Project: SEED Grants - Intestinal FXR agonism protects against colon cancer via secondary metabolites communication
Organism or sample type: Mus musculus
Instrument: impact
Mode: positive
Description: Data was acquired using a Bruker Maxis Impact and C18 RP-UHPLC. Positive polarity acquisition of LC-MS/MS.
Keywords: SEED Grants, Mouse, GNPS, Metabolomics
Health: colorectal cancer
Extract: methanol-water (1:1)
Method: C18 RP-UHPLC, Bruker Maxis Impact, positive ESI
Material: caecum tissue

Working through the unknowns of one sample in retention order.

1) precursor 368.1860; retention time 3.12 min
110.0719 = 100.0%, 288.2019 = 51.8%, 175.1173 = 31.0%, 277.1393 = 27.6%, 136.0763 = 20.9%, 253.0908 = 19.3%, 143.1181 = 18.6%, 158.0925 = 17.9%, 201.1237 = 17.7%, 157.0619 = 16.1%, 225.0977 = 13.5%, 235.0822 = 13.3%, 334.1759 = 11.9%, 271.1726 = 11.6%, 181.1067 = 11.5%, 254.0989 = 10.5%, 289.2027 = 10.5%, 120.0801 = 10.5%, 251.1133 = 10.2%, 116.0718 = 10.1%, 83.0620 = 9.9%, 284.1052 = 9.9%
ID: By mass alone: 143.1181 C7H15N2O+, 136.0763 C8H10NO+, 120.0801 C8H10N+.

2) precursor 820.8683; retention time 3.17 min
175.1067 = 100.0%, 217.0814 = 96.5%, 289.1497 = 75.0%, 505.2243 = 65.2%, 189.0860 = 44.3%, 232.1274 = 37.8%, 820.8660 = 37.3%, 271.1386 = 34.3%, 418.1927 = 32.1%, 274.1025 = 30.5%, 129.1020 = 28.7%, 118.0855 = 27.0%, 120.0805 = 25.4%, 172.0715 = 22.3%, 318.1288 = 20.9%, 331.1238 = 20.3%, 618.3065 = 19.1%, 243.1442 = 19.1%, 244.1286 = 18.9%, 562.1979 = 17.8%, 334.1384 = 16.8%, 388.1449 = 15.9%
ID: By mass alone: 120.0805 C8H10N+, 118.0855 C5H12NO2+.

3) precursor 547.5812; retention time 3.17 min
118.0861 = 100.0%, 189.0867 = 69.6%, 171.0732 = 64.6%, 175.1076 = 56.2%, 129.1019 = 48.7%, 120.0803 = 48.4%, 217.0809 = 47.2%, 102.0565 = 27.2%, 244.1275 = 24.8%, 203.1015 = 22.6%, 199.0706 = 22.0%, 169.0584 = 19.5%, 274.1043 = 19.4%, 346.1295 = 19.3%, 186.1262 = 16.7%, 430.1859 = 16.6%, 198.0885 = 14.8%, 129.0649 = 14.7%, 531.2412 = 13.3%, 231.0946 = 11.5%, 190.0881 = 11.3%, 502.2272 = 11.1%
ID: By mass alone: 129.0649 C5H9N2O2+, 120.0803 C8H10N+, 118.0861 C5H12NO2+.

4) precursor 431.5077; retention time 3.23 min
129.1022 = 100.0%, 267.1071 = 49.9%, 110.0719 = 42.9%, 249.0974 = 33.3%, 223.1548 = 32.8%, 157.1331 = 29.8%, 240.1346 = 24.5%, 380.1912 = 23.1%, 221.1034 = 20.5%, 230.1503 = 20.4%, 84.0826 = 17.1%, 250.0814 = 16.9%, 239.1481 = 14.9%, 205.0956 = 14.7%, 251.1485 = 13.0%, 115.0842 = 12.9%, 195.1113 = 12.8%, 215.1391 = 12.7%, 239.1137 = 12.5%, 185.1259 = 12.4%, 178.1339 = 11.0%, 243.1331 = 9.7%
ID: By mass alone: 129.1022 C6H13N2O+.

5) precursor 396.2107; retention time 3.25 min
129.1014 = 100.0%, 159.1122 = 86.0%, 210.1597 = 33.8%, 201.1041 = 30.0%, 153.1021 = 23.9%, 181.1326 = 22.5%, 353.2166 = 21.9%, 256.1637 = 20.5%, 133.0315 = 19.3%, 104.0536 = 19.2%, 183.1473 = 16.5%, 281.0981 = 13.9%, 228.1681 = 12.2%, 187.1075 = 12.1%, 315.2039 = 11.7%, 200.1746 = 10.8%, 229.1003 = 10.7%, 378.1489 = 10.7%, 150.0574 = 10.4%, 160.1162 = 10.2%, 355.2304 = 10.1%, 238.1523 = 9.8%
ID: By mass alone: 153.1021 C8H13N2O+.

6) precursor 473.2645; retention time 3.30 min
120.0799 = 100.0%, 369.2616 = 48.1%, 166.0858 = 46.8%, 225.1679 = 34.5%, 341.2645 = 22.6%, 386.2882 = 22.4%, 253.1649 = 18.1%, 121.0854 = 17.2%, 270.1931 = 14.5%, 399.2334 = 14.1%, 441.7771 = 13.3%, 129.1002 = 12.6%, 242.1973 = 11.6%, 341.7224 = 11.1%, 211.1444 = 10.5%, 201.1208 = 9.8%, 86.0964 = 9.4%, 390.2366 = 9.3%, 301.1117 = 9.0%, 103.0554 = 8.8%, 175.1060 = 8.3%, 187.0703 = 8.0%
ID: By mass alone: 120.0799 C8H10N+, 86.0964 C5H12N+.

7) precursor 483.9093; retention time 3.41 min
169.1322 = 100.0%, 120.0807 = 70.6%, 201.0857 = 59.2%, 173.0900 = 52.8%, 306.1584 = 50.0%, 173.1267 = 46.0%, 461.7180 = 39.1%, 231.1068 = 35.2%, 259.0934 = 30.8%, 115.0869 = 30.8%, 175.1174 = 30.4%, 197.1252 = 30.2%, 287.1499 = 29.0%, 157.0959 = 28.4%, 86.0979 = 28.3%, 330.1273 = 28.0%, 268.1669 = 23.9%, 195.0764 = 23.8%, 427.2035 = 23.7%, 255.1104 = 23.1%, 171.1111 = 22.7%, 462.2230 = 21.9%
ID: By mass alone: 120.0807 C8H10N+, 115.0869 C5H11N2O+.

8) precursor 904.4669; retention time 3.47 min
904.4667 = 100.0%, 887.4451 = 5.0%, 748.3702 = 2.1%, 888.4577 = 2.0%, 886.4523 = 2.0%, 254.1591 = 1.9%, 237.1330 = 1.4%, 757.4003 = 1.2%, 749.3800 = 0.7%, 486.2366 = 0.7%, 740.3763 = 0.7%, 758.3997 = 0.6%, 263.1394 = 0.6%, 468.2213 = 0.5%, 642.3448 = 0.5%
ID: Best ion formula, uncertain: C44H62N11O10+. Confidence 0.82.
Fragment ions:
904.4667: C44H62N11O10+ (precursor)
886.4523: C44H60N11O9+ (H2O lost)
263.1394: C14H19N2O3+

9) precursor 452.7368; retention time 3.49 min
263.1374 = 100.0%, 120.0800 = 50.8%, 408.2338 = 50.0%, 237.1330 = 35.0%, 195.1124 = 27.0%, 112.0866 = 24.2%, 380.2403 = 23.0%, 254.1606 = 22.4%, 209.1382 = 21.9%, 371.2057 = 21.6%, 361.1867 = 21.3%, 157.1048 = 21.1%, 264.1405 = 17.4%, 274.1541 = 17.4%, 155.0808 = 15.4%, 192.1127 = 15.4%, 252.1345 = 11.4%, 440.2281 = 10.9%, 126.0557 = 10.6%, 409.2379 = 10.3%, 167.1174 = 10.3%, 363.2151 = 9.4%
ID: By mass alone: 126.0557 C6H8NO2+, 120.0800 C8H10N+.

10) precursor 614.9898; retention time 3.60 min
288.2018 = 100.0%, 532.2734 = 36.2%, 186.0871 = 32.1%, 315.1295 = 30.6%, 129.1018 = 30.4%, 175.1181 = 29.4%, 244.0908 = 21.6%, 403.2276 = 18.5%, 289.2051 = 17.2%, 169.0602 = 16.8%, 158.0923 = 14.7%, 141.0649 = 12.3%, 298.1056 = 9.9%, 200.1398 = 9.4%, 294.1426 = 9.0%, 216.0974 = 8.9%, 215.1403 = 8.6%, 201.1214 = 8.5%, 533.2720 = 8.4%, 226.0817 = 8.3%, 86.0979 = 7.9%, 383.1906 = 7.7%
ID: By mass alone: 169.0602 C7H9N2O3+, 141.0649 C6H9N2O2+.

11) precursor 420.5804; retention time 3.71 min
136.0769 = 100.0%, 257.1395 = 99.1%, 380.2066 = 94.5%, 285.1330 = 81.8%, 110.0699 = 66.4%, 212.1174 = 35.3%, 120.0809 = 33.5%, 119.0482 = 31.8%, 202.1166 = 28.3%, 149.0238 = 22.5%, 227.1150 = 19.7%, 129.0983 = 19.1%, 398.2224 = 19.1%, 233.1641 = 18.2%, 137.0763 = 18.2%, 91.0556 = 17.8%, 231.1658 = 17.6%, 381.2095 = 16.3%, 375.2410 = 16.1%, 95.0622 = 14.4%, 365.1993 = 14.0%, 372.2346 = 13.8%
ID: By mass alone: 120.0809 C8H10N+.

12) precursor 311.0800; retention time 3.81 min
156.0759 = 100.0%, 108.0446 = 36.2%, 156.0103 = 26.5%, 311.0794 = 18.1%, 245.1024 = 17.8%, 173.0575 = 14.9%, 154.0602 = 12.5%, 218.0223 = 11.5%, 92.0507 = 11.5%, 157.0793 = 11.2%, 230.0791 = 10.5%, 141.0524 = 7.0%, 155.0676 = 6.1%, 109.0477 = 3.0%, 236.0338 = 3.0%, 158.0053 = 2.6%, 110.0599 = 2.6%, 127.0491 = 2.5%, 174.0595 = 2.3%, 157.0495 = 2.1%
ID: [M+H]+ of C12H14N4O4S, probably Sulfadimethoxine, COc1cc(NS(=O)(=O)c2ccc(N)cc2)nc(OC)n1. Confidence 0.79.
Fragment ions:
311.0794: C12H15N4O4S+ (precursor)
245.1024: C12H13N4O2+ (H2O2S lost)
230.0791: C11H10N4O2+•
218.0223: C6H8N3O4S+ (C6H7N lost)
173.0575: C9H7N3O+•
156.0759: C6H10N3O2+
156.0103: C6H6NO2S+
154.0602: C6H8N3O2+
108.0446: C6H6NO+
Candidates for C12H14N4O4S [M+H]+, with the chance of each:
Sulfadimethoxine, COc1cc(NS(=O)(=O)c2ccc(N)cc2)nc(OC)n1 0.79
sulphamoprine, COc1cc(OC)nc(NS(=O)(=O)c2ccc(N)cc2)n1 0.09
Sulfadoxine, COc1ncnc(NS(=O)(=O)c2ccc(N)cc2)c1OC 0.05
none of these 0.07

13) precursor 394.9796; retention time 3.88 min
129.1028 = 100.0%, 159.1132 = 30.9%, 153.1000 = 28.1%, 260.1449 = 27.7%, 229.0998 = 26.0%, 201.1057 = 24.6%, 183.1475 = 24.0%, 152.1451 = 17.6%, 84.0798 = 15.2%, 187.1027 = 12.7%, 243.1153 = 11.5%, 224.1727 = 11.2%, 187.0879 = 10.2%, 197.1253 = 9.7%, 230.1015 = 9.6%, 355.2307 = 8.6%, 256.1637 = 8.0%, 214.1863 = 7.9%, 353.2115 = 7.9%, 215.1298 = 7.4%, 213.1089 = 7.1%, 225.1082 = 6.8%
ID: By mass alone: 129.1028 C6H13N2O+, 84.0798 C5H10N+.

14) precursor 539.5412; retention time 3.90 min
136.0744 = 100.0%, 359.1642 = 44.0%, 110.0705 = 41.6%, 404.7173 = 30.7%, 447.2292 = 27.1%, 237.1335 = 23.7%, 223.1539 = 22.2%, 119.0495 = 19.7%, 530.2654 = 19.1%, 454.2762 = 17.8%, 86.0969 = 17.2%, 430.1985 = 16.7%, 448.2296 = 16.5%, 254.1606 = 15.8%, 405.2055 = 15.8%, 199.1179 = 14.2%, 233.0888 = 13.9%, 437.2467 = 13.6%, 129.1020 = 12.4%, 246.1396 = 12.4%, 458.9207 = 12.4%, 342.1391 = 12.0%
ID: By mass alone: 110.0705 C5H8N3+, 86.0969 C5H12N+.

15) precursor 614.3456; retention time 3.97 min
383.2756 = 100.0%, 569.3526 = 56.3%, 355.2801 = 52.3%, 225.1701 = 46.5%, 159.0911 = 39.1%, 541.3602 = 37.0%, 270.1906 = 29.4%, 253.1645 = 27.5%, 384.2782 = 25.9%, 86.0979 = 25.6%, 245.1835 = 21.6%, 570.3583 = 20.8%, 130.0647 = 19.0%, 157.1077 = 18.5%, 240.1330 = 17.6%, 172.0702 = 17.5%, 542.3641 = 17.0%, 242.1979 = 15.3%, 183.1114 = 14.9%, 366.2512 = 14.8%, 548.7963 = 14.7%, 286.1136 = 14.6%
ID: By mass alone: 172.0702 C6H10N3O3+, 159.0911 C10H11N2+, 157.1077 C6H13N4O+, 130.0647 C9H8N+.

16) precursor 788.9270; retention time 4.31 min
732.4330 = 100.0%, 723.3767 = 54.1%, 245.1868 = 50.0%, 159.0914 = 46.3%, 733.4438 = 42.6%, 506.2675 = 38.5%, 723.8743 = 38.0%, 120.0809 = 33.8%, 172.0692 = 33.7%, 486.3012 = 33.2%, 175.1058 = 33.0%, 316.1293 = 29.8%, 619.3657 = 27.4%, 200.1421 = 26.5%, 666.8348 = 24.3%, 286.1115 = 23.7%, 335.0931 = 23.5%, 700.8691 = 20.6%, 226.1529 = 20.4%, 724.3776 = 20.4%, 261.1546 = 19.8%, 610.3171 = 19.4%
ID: By mass alone: 159.0914 C10H11N2+, 120.0809 C8H10N+.

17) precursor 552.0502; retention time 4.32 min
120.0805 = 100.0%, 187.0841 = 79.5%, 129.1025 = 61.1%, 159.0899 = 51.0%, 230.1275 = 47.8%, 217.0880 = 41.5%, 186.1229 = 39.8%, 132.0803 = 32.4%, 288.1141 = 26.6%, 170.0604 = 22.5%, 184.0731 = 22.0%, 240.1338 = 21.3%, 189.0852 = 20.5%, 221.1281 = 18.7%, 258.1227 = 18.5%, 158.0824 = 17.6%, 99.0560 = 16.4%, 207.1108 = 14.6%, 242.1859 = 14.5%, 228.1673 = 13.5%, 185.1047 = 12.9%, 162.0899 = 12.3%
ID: By mass alone: 132.0803 C9H10N+, 129.1025 C6H13N2O+, 120.0805 C8H10N+, 99.0560 C4H7N2O+.

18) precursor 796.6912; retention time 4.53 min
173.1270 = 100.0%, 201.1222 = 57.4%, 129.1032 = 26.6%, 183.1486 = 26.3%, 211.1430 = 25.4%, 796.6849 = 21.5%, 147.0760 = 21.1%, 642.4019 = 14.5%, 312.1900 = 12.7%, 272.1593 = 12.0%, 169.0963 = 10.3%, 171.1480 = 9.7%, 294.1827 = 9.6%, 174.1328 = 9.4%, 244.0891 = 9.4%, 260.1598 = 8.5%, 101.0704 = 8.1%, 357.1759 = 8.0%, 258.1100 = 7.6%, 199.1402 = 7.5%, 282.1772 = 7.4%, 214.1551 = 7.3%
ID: By mass alone: 147.0760 C5H11N2O3+, 101.0704 C4H9N2O+.

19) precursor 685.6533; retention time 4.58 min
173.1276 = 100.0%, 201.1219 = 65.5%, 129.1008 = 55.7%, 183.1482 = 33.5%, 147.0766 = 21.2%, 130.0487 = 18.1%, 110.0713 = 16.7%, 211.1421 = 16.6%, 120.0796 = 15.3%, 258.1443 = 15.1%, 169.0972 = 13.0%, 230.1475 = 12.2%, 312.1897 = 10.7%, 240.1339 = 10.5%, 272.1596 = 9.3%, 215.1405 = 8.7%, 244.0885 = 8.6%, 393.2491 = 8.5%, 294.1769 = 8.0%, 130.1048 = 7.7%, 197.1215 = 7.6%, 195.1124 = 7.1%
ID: Unassigned.

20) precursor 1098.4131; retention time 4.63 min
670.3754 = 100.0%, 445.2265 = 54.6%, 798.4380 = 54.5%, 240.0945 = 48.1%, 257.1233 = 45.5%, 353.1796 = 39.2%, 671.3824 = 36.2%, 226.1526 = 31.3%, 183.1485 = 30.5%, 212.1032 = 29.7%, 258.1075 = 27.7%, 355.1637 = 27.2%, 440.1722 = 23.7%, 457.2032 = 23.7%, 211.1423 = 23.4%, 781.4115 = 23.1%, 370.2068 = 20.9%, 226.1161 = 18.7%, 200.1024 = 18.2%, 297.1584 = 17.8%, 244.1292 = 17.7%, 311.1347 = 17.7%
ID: No annotation.

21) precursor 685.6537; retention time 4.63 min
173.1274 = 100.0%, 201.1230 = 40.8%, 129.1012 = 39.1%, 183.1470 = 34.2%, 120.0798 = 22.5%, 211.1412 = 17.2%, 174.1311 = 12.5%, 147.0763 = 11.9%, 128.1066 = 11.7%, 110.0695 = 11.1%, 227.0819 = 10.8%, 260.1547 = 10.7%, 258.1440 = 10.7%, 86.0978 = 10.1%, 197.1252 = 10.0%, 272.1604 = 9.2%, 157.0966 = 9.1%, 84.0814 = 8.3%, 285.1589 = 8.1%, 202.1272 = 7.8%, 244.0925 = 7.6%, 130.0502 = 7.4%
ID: By mass alone: 130.0502 C5H8NO3+, 120.0798 C8H10N+, 84.0814 C5H10N+.

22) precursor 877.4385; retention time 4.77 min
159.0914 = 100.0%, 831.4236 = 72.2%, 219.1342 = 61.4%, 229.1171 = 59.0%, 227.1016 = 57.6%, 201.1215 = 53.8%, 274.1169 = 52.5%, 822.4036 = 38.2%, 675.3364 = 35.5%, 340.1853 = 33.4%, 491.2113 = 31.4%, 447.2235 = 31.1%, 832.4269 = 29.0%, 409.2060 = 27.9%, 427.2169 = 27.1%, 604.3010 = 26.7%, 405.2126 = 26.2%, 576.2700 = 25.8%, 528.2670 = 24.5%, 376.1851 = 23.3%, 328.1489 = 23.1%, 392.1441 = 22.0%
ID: By mass alone: 159.0914 C10H11N2+.
